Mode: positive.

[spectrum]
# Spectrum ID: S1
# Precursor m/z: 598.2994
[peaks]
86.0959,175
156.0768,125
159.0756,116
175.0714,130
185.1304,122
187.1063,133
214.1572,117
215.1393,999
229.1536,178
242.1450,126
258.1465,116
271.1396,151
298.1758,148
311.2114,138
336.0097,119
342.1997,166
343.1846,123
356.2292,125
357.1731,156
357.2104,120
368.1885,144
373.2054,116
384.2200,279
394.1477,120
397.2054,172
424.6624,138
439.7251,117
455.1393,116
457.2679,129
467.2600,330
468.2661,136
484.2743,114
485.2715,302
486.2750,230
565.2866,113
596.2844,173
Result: Small ions: 159.0756 C6H11N2O3+, 86.0959 C5H12N+. Possible markers: 86.0959 (leucine or isoleucine immonium). RT 3.4 min.

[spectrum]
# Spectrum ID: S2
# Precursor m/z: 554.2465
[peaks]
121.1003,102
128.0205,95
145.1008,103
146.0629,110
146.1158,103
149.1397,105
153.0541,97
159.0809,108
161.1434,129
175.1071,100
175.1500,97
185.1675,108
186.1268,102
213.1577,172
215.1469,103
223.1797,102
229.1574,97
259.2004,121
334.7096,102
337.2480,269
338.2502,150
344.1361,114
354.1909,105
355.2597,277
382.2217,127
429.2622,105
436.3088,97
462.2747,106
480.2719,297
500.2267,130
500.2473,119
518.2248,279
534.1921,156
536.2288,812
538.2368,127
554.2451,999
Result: Mass differences fit 2 H2O to 518.2248. Small ions: 149.1397 C5H17N4O+, 145.1008 C11H13+, 121.1003 C9H13+. RT 4.4 min.

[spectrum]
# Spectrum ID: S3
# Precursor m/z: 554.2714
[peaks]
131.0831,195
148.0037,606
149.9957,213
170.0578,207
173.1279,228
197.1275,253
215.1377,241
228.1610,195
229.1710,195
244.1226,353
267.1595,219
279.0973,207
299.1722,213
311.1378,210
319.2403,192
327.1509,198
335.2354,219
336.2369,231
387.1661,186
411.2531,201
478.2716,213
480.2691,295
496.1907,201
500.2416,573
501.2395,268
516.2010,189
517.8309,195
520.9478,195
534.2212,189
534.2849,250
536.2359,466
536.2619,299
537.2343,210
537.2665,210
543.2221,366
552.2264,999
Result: Mass differences fit H2O to 536.2619, 3 H2O to 500.2416. RT 4.5 min.

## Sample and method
Organism: Mus musculus
Mass spectrometer: maXis
Method: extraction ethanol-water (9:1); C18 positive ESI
Health: healthy
Sex: female
Extract: ethanol-water (9:1)
Genotype: germ free
Project: 3D Germ Free and Specific Pathogen Free Mice
Accession: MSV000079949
